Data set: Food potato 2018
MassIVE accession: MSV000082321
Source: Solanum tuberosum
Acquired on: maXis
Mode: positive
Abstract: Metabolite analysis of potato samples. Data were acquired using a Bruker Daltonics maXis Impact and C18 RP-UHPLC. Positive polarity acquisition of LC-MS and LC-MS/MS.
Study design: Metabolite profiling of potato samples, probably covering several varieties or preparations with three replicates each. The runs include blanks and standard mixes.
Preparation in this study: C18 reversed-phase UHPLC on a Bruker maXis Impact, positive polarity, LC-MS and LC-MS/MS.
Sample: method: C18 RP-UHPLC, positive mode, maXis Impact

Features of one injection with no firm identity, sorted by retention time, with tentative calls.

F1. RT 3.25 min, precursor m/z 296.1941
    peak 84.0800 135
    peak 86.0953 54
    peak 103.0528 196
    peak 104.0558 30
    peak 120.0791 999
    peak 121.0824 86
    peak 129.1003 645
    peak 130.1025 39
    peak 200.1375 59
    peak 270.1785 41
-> Candidate ion formulas, none certain: C15H26N3O3+ 0.55. Under C15H26N3O3+: fragments: 270.1785 C13H24N3O3+, 200.1375 C9H18N3O2+, 103.0528 C8H7+, 86.0953 C5H12N+, 84.0800 C5H10N+. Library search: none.

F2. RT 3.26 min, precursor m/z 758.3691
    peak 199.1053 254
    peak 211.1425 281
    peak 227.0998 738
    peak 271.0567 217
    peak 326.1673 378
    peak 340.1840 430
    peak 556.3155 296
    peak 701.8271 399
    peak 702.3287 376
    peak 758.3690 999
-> No confident formula. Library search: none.

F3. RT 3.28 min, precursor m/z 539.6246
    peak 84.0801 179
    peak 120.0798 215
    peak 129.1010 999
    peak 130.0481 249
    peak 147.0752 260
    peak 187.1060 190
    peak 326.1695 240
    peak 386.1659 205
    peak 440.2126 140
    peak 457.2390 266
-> Low-mass fragments fit 84.0801 C5H10N+. Possible markers: 84.0801 (lysine or pipecolate immonium). No confident formula. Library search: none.

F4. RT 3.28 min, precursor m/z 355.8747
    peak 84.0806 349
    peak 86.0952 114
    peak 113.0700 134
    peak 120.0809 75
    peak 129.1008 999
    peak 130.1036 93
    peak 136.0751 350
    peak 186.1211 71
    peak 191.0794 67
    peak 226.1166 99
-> Low-mass fragments fit 86.0952 C5H12N+, 84.0806 C5H10N+. Possible markers: 84.0806 (lysine or pipecolate immonium). No confident formula. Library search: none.

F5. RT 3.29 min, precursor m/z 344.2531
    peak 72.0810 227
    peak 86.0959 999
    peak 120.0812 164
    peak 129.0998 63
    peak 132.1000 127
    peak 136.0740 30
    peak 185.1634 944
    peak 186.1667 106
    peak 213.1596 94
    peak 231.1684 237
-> Tentatively Val-Leu-Ile, CCC(C)C(NC(=O)C(CC(C)C)NC(=O)C(N)C(C)C)C(=O)O or a related isomer (C17H33N3O4, [M+H]+). Estimated probability 0.51.
Assigned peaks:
- 72.0810 C4H10N+
- 86.0959 C5H12N+
- 132.1000 C6H14NO2+
- 185.1634 C10H21N2O+
- 213.1596 C11H21N2O2+
- 231.1684 C11H23N2O3+
Chance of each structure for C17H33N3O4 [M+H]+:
- Val-Ile-Ile, CCC(C)C(NC(=O)C(NC(=O)C(N)C(C)C)C(C)CC)C(=O)O 0.06
- Val-Ile-Leu, CCC(C)C(NC(=O)C(N)C(C)C)C(=O)NC(CC(C)C)C(=O)O 0.04
- Val-Leu-Ile, CCC(C)C(NC(=O)C(CC(C)C)NC(=O)C(N)C(C)C)C(=O)O 0.03
- none of these 0.87

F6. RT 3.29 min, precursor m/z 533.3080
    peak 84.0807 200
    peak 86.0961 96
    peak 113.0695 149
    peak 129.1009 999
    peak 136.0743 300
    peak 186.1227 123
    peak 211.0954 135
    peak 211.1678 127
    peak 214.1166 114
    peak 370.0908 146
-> Low-mass fragments fit 86.0961 C5H12N+, 84.0807 C5H10N+. Possible markers: 84.0807 (lysine or pipecolate immonium). No confident formula. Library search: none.

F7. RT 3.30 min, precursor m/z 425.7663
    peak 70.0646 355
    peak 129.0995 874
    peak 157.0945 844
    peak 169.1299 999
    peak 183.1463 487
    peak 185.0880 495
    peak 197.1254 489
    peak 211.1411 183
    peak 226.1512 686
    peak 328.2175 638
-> Low-mass fragments fit 70.0646 C4H8N+. Possible markers: 70.0646 (proline immonium). No confident formula. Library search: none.

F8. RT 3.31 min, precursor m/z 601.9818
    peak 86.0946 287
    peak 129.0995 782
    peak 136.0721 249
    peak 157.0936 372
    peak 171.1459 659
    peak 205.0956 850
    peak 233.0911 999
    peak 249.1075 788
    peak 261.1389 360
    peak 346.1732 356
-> Low-mass fragments fit 86.0946 C5H12N+. Possible markers: 86.0946 (leucine or isoleucine immonium). No confident formula. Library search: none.

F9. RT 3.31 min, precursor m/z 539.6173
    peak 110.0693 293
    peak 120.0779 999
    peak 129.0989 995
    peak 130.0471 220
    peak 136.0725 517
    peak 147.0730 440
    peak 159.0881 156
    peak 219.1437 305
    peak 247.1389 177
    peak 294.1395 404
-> No confident formula. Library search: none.

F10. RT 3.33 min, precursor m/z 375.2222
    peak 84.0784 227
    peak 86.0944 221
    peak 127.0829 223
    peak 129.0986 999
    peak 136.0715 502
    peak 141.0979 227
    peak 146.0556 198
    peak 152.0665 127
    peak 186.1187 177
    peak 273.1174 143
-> Low-mass fragments fit 86.0944 C5H12N+, 84.0784 C5H10N+. Possible markers: 86.0944 (leucine or isoleucine immonium), 84.0784 (lysine or pipecolate immonium). No confident formula. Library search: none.

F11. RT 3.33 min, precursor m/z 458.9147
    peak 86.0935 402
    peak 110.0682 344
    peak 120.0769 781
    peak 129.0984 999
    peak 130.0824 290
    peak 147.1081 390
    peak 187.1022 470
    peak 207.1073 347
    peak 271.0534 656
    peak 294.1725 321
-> No confident formula. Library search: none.

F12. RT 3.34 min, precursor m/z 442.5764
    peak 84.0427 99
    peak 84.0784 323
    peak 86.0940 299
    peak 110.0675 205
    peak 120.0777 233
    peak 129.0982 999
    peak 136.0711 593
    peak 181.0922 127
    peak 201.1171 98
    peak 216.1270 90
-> No confident formula. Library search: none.

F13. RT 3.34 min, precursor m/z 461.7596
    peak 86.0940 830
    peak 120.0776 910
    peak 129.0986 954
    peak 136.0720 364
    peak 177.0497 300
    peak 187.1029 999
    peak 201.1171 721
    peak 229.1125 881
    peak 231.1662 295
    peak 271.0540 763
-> No confident formula. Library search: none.

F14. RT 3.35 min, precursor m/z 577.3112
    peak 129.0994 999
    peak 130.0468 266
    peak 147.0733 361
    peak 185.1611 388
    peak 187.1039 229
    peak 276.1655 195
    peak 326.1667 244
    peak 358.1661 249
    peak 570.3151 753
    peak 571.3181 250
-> No confident formula. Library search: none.

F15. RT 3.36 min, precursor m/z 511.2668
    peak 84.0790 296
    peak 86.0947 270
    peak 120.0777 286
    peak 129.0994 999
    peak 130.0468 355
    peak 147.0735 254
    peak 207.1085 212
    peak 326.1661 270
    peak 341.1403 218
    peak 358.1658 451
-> Low-mass fragments fit 86.0947 C5H12N+, 84.0790 C5H10N+. Possible markers: 86.0947 (leucine or isoleucine immonium), 84.0790 (lysine or pipecolate immonium). No confident formula. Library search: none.

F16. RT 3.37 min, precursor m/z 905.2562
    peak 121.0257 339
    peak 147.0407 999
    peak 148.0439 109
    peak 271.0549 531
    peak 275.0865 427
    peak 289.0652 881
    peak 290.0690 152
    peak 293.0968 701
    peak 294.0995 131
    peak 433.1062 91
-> C42H49O22+; most likely C42H48O22 as [M+H]+. No structure assigned. This scan alone may not settle the call. Estimated probability 0.80.
Assigned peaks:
- 275.0865 C15H15O5+

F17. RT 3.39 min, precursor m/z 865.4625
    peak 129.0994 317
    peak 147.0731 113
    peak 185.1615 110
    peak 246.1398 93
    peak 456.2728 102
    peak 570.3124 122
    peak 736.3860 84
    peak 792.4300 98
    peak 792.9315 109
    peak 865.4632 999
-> No confident formula. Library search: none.

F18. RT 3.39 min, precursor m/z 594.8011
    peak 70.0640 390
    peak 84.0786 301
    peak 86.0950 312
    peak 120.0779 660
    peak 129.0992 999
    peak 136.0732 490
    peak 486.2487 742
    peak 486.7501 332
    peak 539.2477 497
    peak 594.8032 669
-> Low-mass fragments fit 86.0950 C5H12N+, 84.0786 C5H10N+, 70.0640 C4H8N+. Possible markers: 86.0950 (leucine or isoleucine immonium), 84.0786 (lysine or pipecolate immonium), 70.0640 (proline immonium). No confident formula. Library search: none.

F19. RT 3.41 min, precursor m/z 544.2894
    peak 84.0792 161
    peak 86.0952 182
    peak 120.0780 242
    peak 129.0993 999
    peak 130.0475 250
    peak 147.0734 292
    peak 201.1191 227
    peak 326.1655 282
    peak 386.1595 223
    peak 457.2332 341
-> Low-mass fragments fit 86.0952 C5H12N+, 84.0792 C5H10N+. Possible markers: 86.0952 (leucine or isoleucine immonium), 84.0792 (lysine or pipecolate immonium). No confident formula. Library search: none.

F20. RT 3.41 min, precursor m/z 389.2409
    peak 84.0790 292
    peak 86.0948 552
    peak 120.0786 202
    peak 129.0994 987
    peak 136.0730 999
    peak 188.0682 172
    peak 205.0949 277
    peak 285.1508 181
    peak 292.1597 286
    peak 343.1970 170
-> Precursor loses C2H6O to 343.1970. Low-mass fragments fit 86.0948 C5H12N+, 84.0790 C5H10N+. Possible markers: 86.0948 (leucine or isoleucine immonium), 84.0790 (lysine or pipecolate immonium). No confident formula. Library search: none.

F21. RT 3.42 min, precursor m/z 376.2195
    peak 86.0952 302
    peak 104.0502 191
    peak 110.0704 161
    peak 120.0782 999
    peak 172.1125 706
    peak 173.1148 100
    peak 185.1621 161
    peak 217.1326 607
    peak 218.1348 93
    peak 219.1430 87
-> Low-mass fragments fit 86.0952 C5H12N+. Possible markers: 86.0952 (leucine or isoleucine immonium). No confident formula. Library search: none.

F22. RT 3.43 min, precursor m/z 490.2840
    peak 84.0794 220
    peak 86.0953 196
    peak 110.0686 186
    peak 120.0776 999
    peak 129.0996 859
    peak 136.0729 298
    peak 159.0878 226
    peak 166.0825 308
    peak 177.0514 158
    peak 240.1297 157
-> Low-mass fragments fit 86.0953 C5H12N+, 84.0794 C5H10N+. Possible markers: 86.0953 (leucine or isoleucine immonium), 84.0794 (lysine or pipecolate immonium). No confident formula. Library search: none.

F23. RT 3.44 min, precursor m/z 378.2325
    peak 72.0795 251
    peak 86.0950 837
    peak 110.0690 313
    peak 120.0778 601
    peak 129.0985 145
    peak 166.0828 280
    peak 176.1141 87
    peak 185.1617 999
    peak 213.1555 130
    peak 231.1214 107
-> Low-mass fragments fit 86.0950 C5H12N+, 72.0795 C4H10N+. Possible markers: 86.0950 (leucine or isoleucine immonium). No confident formula. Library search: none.

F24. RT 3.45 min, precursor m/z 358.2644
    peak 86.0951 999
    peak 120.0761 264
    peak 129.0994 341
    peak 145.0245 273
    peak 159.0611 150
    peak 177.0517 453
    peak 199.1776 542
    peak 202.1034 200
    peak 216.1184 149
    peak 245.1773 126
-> C18H36N3O4+; most likely C18H35N3O4 as [M+H]+. No structure assigned. This scan alone may not settle the call. Estimated probability 0.82.
Assigned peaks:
- 86.0951 C5H12N+
- 145.0245 C4H5N2O4+
- 199.1776 C11H23N2O+
Chance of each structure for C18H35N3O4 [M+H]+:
- Leu-leu-leu, CC(C)CC(N)C(=O)NC(CC(C)C)C(=O)NC(CC(C)C)C(=O)O 0.12
- Ile-Ile-Ile, CCC(C)C(N)C(=O)NC(C(=O)NC(C(=O)O)C(C)CC)C(C)CC 0.03
- none of these 0.85

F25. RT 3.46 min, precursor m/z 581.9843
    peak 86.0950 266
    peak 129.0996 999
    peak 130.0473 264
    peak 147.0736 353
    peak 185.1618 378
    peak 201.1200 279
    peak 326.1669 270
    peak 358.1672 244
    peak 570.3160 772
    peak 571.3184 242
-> Low-mass fragments fit 147.0736 C5H11N2O3+, 86.0950 C5H12N+. Possible markers: 86.0950 (leucine or isoleucine immonium). No confident formula. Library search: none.

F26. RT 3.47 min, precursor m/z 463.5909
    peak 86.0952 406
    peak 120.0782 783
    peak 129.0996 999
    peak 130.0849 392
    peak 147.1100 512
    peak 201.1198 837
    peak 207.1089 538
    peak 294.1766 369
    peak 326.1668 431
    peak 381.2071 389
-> Low-mass fragments fit 147.1100 C6H15N2O2+, 86.0952 C5H12N+. Possible markers: 86.0952 (leucine or isoleucine immonium). No confident formula. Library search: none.

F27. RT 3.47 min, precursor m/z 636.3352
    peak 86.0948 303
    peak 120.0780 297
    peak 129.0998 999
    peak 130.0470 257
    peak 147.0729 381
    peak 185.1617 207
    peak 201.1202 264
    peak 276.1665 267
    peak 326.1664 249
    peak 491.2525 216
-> Low-mass fragments fit 86.0948 C5H12N+. Possible markers: 86.0948 (leucine or isoleucine immonium). No confident formula. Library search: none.

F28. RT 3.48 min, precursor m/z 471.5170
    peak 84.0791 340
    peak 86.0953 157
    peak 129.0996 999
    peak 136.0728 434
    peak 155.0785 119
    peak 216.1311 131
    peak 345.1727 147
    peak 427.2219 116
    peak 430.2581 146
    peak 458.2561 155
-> Low-mass fragments fit 86.0953 C5H12N+, 84.0791 C5H10N+. Possible markers: 86.0953 (leucine or isoleucine immonium), 84.0791 (lysine or pipecolate immonium). No confident formula. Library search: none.

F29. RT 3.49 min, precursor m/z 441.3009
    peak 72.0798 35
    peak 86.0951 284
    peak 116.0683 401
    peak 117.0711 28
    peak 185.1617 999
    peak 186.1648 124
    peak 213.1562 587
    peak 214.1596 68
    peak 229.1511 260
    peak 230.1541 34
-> C22H41N4O5+; most likely C22H40N4O5 as [M+H]+. No structure assigned. This scan alone may not settle the call. Estimated probability 0.78.
Assigned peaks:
- 86.0951 C5H12N+
- 185.1617 C10H21N2O+
- 213.1562 C11H21N2O2+
- 229.1511 C11H21N2O3+

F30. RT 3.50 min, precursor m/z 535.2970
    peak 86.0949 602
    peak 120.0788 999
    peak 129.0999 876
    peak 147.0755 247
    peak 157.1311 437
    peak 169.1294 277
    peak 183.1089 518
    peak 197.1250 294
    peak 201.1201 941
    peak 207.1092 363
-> Low-mass fragments fit 86.0949 C5H12N+. Possible markers: 86.0949 (leucine or isoleucine immonium). No confident formula. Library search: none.

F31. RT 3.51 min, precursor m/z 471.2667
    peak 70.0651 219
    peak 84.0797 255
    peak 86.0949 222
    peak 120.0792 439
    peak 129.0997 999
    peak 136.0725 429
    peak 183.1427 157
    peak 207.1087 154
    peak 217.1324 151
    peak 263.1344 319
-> Low-mass fragments fit 86.0949 C5H12N+, 84.0797 C5H10N+, 70.0651 C4H8N+. Possible markers: 86.0949 (leucine or isoleucine immonium), 84.0797 (lysine or pipecolate immonium), 70.0651 (proline immonium). No confident formula. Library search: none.

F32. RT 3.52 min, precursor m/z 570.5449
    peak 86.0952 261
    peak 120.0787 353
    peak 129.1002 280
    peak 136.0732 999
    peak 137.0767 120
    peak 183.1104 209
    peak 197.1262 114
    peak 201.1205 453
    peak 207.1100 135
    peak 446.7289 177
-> Low-mass fragments fit 86.0952 C5H12N+. Possible markers: 86.0952 (leucine or isoleucine immonium). No confident formula. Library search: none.

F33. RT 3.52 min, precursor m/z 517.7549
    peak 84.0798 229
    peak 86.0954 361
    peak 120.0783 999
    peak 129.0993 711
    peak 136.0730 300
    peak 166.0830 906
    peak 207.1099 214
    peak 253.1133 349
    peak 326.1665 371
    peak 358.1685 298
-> Low-mass fragments fit 86.0954 C5H12N+, 84.0798 C5H10N+. Possible markers: 86.0954 (leucine or isoleucine immonium), 84.0798 (lysine or pipecolate immonium). No confident formula. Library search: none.

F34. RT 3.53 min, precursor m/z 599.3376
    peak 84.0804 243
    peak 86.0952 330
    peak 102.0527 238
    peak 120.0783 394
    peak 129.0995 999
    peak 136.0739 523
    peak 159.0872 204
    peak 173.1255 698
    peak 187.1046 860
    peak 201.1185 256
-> Low-mass fragments fit 102.0527 C4H8NO2+, 86.0952 C5H12N+, 84.0804 C5H10N+. Possible markers: 86.0952 (leucine or isoleucine immonium), 84.0804 (lysine or pipecolate immonium). No confident formula. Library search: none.
